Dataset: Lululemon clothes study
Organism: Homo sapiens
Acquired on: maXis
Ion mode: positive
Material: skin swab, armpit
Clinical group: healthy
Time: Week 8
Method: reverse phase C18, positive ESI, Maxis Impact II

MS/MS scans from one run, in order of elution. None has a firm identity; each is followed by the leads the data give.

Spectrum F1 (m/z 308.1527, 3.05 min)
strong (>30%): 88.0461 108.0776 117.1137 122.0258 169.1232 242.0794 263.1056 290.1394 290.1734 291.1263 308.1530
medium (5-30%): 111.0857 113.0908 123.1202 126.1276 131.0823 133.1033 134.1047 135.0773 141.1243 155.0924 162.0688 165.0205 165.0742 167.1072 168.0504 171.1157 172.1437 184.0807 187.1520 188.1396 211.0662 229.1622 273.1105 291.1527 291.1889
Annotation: Mass differences fit NH3 to 291.1263. Small ions: 126.1276 C8H16N+, 117.1137 C4H13N4+.

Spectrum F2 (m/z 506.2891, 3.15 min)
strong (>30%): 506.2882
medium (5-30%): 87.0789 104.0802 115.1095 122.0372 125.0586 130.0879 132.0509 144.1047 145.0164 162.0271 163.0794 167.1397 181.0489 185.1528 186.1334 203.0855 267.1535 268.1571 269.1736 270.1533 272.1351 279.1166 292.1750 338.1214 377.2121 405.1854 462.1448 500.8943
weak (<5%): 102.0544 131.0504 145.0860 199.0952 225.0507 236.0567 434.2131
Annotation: Small ions: 104.0802 C3H10N3O+, 102.0544 C4H8NO2+.

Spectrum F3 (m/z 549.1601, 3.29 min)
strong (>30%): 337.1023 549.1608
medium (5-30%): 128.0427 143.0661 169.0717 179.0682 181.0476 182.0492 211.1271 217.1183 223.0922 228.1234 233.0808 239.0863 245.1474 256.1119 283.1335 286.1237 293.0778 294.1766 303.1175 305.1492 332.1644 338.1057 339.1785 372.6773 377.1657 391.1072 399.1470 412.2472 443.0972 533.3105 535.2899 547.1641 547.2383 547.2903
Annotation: Ion formula probably C24H30NaO13+. This ion alone may not settle the call.
Assigned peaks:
- 549.1608 precursor
- 391.1072 C19H19O9+
- 337.1023 C18H18NaO5+
- 305.1492 C19H22NaO2+
- 223.0922 C10H16NaO4+
- 217.1183 C12H18NaO2+
- 179.0682 C8H12NaO3+
- 169.0717 C5H13O6+
- 143.0661 C5H12NaO3+

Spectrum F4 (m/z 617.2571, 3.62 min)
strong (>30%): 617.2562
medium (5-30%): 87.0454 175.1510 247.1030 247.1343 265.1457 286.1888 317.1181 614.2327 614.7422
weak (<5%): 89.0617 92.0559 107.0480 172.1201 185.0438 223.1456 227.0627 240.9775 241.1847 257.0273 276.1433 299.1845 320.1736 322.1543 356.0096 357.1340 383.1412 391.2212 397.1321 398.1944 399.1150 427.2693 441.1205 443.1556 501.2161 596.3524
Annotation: Ion formula probably C30H42NaO12+.
Assigned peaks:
- 617.2562 precursor
- 501.2161 C27H33O9+
- 441.1205 C21H22NaO9+
- 391.2212 C24H32NaO3+
- 265.1457 C15H21O4+
- 247.1343 C15H19O3+
- 240.9775 C3H6NaO11+
- 87.0454 C4H7O2+

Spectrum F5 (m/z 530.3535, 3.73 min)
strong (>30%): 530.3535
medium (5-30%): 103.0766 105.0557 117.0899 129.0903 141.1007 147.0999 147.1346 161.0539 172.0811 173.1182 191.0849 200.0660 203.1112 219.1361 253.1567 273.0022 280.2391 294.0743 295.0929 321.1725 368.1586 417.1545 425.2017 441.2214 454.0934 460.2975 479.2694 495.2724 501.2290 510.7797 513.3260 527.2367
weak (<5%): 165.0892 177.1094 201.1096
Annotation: Mass differences fit NH3 to 513.3260.

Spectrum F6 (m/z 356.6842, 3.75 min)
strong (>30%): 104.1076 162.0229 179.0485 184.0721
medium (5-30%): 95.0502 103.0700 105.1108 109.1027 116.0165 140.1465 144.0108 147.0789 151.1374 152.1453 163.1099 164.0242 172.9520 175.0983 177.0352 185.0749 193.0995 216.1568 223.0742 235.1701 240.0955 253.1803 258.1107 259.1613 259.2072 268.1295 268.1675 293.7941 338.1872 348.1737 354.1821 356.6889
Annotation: Small ions: 152.1453 C10H18N+, 109.1027 C8H13+, 104.1076 C5H14NO+. Often a marker: 104.1076 (choline); isomers are possible.

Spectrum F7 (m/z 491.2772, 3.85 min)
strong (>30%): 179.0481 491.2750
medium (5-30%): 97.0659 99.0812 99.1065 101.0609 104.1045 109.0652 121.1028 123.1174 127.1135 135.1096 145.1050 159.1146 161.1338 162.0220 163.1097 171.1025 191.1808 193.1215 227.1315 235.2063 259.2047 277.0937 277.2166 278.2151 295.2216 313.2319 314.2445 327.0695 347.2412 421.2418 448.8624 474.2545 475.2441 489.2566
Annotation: Mass differences fit NH3 to 474.2545. Small ions: 127.1135 C8H15O+, 123.1174 C9H15+, 121.1028 C9H13+.

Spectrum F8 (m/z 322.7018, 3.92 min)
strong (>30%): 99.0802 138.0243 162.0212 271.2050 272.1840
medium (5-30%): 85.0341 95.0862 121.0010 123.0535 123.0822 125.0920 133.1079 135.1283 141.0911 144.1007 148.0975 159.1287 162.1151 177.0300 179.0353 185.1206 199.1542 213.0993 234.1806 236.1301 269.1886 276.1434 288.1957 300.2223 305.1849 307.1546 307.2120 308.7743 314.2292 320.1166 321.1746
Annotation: Small ions: 95.0862 C7H11+.

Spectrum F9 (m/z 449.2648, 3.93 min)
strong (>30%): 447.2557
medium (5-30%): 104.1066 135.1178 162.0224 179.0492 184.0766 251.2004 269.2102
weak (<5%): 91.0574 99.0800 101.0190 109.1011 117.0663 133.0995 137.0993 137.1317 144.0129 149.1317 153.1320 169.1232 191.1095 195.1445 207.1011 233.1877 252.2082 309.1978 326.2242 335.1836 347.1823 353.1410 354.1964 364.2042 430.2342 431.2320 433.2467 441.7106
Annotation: Small ions: 135.1178 C10H15+, 104.1066 C5H14NO+.

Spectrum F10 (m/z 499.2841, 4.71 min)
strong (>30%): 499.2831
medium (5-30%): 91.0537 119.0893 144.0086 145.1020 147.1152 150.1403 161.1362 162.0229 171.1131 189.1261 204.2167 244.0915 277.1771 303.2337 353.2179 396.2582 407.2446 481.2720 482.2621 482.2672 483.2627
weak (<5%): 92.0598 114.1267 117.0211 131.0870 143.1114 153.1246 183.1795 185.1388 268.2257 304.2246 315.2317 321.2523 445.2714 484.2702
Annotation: Mass differences fit NH3 to 482.2621, H2O to 481.2720. Small ions: 114.1267 C7H16N+. Candidate ion formulas, none certain: C25H43N2O6S+ 0.14.

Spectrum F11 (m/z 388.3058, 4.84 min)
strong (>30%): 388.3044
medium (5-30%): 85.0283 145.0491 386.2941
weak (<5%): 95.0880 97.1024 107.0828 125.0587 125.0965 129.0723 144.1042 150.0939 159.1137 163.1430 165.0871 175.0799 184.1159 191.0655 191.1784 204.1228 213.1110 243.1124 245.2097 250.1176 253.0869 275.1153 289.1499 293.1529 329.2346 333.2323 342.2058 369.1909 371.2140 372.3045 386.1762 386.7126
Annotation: Mass differences fit C3H9N to 329.2346. Small ions: 97.1024 C7H13+.

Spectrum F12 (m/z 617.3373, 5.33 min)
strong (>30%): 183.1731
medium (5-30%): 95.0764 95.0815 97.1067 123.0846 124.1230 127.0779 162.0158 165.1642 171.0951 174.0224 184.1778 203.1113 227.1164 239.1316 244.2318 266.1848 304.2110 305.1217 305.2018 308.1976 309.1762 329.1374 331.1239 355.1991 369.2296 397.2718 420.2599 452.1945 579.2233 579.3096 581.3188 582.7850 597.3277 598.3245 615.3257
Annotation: Mass differences fit HF to 597.3277, 2 H2O to 581.3188.

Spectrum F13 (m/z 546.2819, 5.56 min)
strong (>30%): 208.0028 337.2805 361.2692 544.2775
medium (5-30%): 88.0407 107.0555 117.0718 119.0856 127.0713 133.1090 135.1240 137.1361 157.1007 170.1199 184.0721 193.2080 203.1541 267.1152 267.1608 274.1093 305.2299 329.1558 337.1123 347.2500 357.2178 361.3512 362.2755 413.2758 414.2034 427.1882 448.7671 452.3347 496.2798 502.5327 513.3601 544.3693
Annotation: Ion formula probably C24H46NNaO9P+. This ion alone may not settle the call.

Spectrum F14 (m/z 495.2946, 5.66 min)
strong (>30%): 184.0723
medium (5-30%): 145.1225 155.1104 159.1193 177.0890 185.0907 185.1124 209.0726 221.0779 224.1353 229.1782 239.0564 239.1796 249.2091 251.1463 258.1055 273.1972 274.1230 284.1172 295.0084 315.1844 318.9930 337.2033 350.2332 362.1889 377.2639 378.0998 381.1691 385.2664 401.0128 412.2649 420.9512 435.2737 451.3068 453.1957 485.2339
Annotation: Mass differences fit CO2 to 451.3068, C2H4O2 to 435.2737.

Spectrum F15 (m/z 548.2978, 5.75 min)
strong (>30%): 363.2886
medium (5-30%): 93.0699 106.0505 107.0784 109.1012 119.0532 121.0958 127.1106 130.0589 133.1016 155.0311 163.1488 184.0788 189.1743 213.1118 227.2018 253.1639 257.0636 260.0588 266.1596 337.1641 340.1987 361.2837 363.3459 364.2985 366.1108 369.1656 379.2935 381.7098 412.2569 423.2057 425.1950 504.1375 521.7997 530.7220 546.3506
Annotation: A weak lead: LPS 20:3, C26H46NO9P, [M+H]+.
Assigned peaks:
- 425.1950 C18H34O9P+
- 369.1656 C15H30O8P+
- 364.2985 C19H43NO3P+
- 363.2886 C23H39O3+
- 361.2837 C20H42O3P+
- 337.1641 C18H25O6+
- 266.1596 C11H24NO6+
- 253.1639 C11H25O6+
- 227.2018 C14H27O2+
- 213.1118 C11H17O4+
- 163.1488 C12H19+
- 133.1016 C10H13+
- 127.1106 C8H15O+
- 109.1012 C8H13+
- 106.0505 C3H8NO3+
- 93.0699 C7H9+
